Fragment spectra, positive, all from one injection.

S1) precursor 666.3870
#1 83.0489 [30] "C5H7O+"
#2 171.1152 [11]
#3 187.0744 [12] "C12H11O2+"
#4 211.1090 [10]
#5 227.1409 [11]
#6 237.1282 [11] "C17H17O+"
#7 239.1407 [11]
#8 249.1633 [42] "C19H21+"
#9 259.1470 [18] "C20H19+"
#10 267.1728 [24] "C19H23O+"
#11 277.1581 [42] "C20H21O+"
#12 295.1680 [100] "C20H23O2+"
#13 296.1714 [13]
#14 313.1798 [38] "C20H25O3+"
#15 411.2529 [47] "C26H35O4+"
#16 429.2606 [16]
#17 511.3014 [15]
#18 531.2925 [20] "C30H43O8+ (loss of C5H13NO3)"
Result: Ion formula probably C35H56NO11+. Retention 7.4 min.

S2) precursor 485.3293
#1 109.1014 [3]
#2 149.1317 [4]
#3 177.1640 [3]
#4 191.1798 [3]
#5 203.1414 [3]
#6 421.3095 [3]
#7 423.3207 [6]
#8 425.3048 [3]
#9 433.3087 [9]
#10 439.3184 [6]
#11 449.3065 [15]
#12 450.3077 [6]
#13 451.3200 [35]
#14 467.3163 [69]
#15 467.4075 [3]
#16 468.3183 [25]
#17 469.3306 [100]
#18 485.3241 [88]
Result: Ion formula C30H45O5+; adduct and structure open. Retention 7.9 min.

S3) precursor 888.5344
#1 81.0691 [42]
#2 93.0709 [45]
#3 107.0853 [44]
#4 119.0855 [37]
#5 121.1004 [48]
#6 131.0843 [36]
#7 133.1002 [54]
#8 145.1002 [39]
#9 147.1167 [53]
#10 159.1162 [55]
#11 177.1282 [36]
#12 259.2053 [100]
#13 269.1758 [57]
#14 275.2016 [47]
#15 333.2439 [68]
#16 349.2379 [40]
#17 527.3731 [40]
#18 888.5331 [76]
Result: Low-mass fragments fit 159.1162 C12H15+, 147.1167 C11H15+, 119.0855 C9H11+, 107.0853 C8H11+, 81.0691 C6H9+. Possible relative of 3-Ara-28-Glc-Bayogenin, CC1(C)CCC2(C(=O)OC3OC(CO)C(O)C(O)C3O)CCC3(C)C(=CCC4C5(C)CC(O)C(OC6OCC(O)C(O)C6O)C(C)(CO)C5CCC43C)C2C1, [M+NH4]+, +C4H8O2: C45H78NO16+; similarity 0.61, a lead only. Retention 7.5 min.

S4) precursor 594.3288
#1 161.0956 [23] "C11H13O+"
#2 187.1109 [16] "C13H15O+"
#3 201.1292 [14]
#4 225.1276 [23] "C16H17O+"
#5 229.1577 [24] "C16H21O+"
#6 239.1423 [15] "C17H19O+"
#7 239.1791 [14] "C18H23+"
#8 249.1610 [15]
#9 267.1740 [74] "C19H23O+"
#10 277.1565 [14]
#11 285.1838 [40] "C19H25O2+"
#12 295.1672 [78]
#13 313.1790 [85] "C20H25O3+"
#14 331.1900 [18] "C20H27O4+"
#15 355.1896 [17] "C22H27O4+"
#16 373.2008 [20] "C22H29O5+"
#17 517.2783 [100] "C29H41O8+ (loss of C2H7NO2)"
#18 518.2814 [19]
Result: Tentatively CCC(C)C(=O)OC1C(C)C(=O)C23CC(C)C(OC(C)=O)C2(C=C(C)C(OC(C)=O)C(OC(C)=O)C2C1C2(C)C)O3 or a related isomer (C31H44O10, [M+NH4]+). Likely class: Prenol lipids. Retention 7.9 min.

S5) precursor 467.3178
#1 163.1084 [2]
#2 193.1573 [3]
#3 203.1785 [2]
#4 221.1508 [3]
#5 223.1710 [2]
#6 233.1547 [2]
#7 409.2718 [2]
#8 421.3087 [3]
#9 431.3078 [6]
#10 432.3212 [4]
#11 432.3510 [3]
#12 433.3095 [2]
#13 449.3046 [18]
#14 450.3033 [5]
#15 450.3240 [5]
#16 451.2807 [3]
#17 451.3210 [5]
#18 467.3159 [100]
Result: Ion formula C30H43O4+; adduct and structure open. Retention 7.5 min.

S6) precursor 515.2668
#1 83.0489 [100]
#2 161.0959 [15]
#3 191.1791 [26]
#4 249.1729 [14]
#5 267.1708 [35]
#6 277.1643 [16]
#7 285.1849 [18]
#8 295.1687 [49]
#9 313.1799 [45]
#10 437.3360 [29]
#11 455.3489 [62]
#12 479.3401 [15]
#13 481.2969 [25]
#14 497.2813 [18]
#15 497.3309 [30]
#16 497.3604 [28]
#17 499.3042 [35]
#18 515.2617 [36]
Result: Ion formula probably C29H39O8+. Retention 7.8 min.

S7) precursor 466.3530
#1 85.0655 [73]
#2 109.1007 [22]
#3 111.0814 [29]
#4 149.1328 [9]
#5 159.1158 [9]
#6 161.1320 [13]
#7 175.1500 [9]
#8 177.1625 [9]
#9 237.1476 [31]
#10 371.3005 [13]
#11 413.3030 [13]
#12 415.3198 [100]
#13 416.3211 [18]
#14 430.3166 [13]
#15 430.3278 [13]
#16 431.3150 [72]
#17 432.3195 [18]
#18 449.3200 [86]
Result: C27H48NO5+; most likely C27H44O5 as [M+NH4]+. No structure assigned. Retention 7.9 min.

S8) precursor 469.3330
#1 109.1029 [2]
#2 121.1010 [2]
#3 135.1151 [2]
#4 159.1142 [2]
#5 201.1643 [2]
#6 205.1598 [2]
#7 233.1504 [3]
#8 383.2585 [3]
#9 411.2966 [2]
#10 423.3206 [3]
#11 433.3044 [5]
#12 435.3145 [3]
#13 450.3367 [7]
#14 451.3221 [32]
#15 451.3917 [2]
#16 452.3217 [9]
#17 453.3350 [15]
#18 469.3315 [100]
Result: Ion formula C30H45O4+; adduct and structure open. This scan alone may not settle the call. Retention 7.6 min.

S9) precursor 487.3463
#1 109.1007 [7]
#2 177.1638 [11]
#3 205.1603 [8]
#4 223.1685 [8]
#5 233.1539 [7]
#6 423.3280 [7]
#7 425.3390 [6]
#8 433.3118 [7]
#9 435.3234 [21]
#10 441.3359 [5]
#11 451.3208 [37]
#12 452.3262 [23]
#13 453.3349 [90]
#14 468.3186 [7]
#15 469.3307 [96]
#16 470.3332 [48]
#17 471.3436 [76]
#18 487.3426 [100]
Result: Ion formula C30H47O5+; adduct and structure open. Retention 7.8 min.

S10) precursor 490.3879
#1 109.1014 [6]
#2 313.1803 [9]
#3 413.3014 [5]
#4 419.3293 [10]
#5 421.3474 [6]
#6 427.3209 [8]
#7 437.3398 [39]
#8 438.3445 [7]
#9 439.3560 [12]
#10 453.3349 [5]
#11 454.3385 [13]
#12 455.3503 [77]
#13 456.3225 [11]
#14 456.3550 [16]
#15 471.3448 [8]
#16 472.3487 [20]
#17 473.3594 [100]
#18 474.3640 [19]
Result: Ion formula probably C30H52NO4+. This scan alone may not settle the call. Retention 7.4 min.

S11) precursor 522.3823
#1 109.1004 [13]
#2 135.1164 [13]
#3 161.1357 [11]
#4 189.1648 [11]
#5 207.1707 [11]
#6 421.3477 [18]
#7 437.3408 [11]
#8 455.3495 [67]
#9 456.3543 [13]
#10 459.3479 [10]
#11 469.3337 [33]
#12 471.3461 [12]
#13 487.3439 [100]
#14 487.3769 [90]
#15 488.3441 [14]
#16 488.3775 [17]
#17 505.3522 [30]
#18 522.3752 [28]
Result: C30H52NO6+; most likely C30H48O6 as [M+NH4]+. No structure assigned. Retention 8.0 min.

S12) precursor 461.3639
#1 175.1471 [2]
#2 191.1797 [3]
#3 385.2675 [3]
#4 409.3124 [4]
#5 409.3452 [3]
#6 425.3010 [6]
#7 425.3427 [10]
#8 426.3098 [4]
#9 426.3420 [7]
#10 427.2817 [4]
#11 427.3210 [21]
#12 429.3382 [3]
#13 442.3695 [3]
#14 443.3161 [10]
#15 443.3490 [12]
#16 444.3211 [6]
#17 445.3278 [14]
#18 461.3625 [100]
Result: Ion formula probably C29H49O4+. Another ion of the same compound would help confirm this. Retention 7.7 min.

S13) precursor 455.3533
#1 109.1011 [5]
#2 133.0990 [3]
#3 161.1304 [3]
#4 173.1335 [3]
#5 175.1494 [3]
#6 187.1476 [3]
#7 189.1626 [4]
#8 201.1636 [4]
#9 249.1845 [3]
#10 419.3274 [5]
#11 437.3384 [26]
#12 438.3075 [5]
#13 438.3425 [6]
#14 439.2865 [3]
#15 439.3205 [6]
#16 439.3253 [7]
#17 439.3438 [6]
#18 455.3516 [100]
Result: Ion formula C30H47O3+; adduct and structure open. Retention 7.6 min.

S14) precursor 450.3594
#1 109.1008 [7] "C8H13+"
#2 133.1013 [9]
#3 147.1173 [7] "C11H15+"
#4 161.1329 [7]
#5 175.1481 [7]
#6 187.1473 [8] "C14H19+"
#7 191.1431 [10] "C13H19O+"
#8 205.1586 [8] "C14H21O+"
#9 379.2948 [13]
#10 397.3080 [59] "C27H41O2+ (loss of 2 H2O + NH3)"
#11 398.3113 [13]
#12 414.3063 [7]
#13 415.3192 [100] "C27H43O3+ (loss of H2O + NH3)"
#14 416.2875 [6]
#15 416.3236 [16]
#16 432.3188 [26]
#17 433.3249 [35]
#18 450.3535 [14] "precursor"
Result: C27H48NO4+; most likely C27H44O4 as [M+NH4]+. No structure assigned. This scan alone may not settle the call. Retention 7.6 min.

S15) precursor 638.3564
#1 95.0851 [7] "C7H11+"
#2 195.1176 [16] "C15H15+"
#3 223.1467 [9]
#4 237.1269 [11] "C17H17O+"
#5 247.1490 [10] "C19H19+"
#6 251.1412 [12]
#7 253.1223 [7] "C17H17O2+"
#8 255.1379 [10] "C17H19O2+"
#9 265.1584 [35] "C19H21O+"
#10 283.1708 [18] "C19H23O2+"
#11 293.1511 [24]
#12 297.1470 [11] "C19H21O3+"
#13 311.1636 [46] "C20H23O3+"
#14 329.1756 [12] "C20H25O4+"
#15 353.1738 [100]
#16 354.1772 [12]
#17 371.1871 [15] "C22H27O5+"
#18 473.2169 [10]
Result: C33H52NO11+; most likely C33H48O11 as [M+NH4]+. No structure assigned. Retention 7.6 min.

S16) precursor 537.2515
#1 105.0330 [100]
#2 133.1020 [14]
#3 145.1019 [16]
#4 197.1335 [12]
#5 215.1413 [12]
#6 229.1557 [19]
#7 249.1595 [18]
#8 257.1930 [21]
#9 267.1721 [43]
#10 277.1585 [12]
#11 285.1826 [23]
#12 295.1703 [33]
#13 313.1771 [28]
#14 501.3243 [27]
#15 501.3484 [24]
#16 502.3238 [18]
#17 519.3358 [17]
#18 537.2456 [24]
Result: Ion formula probably C31H37O8+. Retention 7.6 min.

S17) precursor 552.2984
#1 83.0483 [16] "C5H7O+"
#2 105.0333 [17] "C7H5O+"
#3 109.1017 [15] "C8H13+"
#4 175.1475 [16]
#5 249.1630 [42] "C19H21+"
#6 265.1796 [18] "C16H25O3+"
#7 267.1718 [43]
#8 277.1575 [82] "C20H21O+"
#9 278.1638 [15]
#10 295.1676 [100] "C20H23O2+"
#11 313.1786 [47] "C20H25O3+"
#12 399.1951 [20]
#13 417.2054 [37] "C27H29O4+ (loss of C5H13NO3)"
#14 499.3760 [18]
#15 503.3392 [18]
#16 517.2583 [25] "C32H37O6+ (loss of H2O + NH3)"
#17 517.3915 [27]
#18 552.3042 [18]
Result: C32H42NO7+; most likely C32H38O7 as [M+NH4]+. No structure assigned. Likely class: Prenol lipids. Retention 7.6 min.

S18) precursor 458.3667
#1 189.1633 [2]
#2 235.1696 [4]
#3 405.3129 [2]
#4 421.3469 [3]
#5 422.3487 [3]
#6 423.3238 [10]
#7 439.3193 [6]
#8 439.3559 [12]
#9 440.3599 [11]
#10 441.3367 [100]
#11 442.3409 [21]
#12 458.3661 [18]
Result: Mass differences fit NH3 to 441.3367. Formula candidates: C29H48NO3+ 0.88. If C29H48NO3+: main product ions: 441.3367 C29H45O3+, 423.3238 C29H43O2+. Retention 7.6 min.

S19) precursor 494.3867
#1 109.1016 [5] "C8H13+"
#2 167.1428 [10] "C11H19O+"
#3 191.1776 [6]
#4 207.1750 [4]
#5 318.2499 [6]
#6 369.3163 [6] "C26H41O+ (loss of C3H11NO4)"
#7 387.3235 [8] "C26H43O2+ (loss of C3H9NO3)"
#8 423.3612 [4]
#9 440.3579 [9]
#10 441.3542 [17]
#11 441.3607 [15] "C29H47NO2+•"
#12 458.3702 [37]
#13 459.3460 [100] "C29H47O4+ (loss of H2O + NH3)"
#14 460.3457 [18]
#15 476.3544 [12]
#16 477.3551 [83] "C29H49O5+ (loss of NH3)"
#17 478.3577 [13]
#18 494.3832 [17] "precursor"
Result: Ion formula probably C29H52NO5+. Retention 7.4 min.

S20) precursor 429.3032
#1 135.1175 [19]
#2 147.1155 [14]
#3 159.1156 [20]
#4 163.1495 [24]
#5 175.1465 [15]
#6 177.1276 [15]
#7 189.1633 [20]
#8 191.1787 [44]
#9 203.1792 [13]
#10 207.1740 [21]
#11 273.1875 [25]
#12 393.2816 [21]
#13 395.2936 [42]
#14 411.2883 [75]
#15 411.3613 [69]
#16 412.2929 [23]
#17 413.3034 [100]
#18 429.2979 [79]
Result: Ion formula probably C27H41O4+. Retention 7.4 min.

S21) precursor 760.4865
#1 81.0706 [41] "C6H9+"
#2 93.0700 [31] "C7H9+"
#3 95.0859 [38] "C7H11+"
#4 107.0842 [29]
#5 109.1000 [46]
#6 117.0692 [26] "C9H9+"
#7 119.0872 [26]
#8 121.1006 [46]
#9 135.1172 [24]
#10 137.0965 [25] "C9H13O+"
#11 145.1008 [34] "C11H13+"
#12 147.0796 [23] "C10H11O+"
#13 157.1054 [25]
#14 171.1117 [31]
#15 229.1431 [24] "C12H21O4+"
#16 241.1428 [84] "C13H21O4+"
#17 273.1832 [24]
#18 760.4827 [100] "precursor"
Result: Ion formula probably C39H70NO13+. Retention 7.8 min.

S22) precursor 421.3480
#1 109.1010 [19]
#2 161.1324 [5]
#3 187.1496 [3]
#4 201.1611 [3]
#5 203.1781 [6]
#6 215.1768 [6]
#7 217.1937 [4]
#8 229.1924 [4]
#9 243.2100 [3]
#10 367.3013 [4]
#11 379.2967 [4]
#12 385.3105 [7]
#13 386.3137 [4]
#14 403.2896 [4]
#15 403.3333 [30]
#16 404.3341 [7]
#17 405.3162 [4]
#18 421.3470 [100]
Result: Ion formula C30H45O+; adduct and structure open. May be an in-source fragment. Retention 7.8 min.

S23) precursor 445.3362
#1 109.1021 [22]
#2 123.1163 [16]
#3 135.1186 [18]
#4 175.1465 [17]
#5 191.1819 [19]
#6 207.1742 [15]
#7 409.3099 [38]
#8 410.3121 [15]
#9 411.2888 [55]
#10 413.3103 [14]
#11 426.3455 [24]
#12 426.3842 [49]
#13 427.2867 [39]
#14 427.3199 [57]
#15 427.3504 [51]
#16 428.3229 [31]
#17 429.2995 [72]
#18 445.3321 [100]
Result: Low-mass fragments fit 109.1021 C8H13+. Retention 7.8 min.

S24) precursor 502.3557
#1 123.1172 [4]
#2 177.1627 [5] "C13H21+"
#3 219.1360 [4]
#4 421.3075 [5] "C29H41O2+ (loss of CH7NO3)"
#5 425.3027 [4]
#6 439.3210 [11] "C29H43O3+ (loss of CH5NO2)"
#7 449.3152 [17] "C26H43NO5+•"
#8 451.3190 [6]
#9 466.3052 [4]
#10 467.3142 [70] "C30H43O4+ (loss of H2O + NH3)"
#11 468.3206 [14] "C30H44O4+•"
#12 469.3322 [4]
#13 471.3440 [6]
#14 483.3124 [5]
#15 484.3111 [9]
#16 485.3263 [100] "C30H45O5+ (loss of NH3)"
#17 486.3280 [22]
#18 502.3524 [40] "precursor"
Result: C30H48NO5+; most likely C30H44O5 as [M+NH4]+. No structure assigned. Retention 8.0 min.

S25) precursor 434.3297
#1 109.1010 [6] "C8H13+"
#2 147.0437 [12] "C9H7O2+"
#3 161.1338 [6]
#4 191.1788 [9]
#5 201.1619 [5]
#6 339.2656 [9]
#7 357.2827 [14]
#8 371.2900 [6]
#9 381.2727 [12]
#10 381.3116 [13]
#11 397.3084 [7]
#12 398.3086 [10]
#13 399.2879 [37] "C26H39O3+ (loss of H2O + NH3)"
#14 400.2896 [10]
#15 416.3209 [15]
#16 417.2987 [100] "C26H41O4+ (loss of NH3)"
#17 418.3018 [21]
#18 434.3246 [21] "precursor"
Result: Ion formula probably C26H44NO4+. Retention 7.9 min.

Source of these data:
Source given for the study: eudicotyledons
Mass spectrometer: Maxis II q-TOF
Preparation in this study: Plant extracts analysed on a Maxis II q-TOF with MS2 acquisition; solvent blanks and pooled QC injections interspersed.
Project: Various plant parts
Keywords: Euphorbia, LC-MS
Repository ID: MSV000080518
